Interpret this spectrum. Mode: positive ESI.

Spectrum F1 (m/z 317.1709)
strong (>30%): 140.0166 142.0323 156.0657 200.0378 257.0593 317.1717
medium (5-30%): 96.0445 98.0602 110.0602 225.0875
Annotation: The ion is C14H25N2O6+. A better scan would help confirm this. Some main peaks are unassigned, so the spectrum may be mixed. Observed at 151 s.

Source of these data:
Source given for the study: environmental samples
MS platform: Q Exactive
Extract: solid-phase extraction (PPL)
Setting: coral reef, Moorea
Material: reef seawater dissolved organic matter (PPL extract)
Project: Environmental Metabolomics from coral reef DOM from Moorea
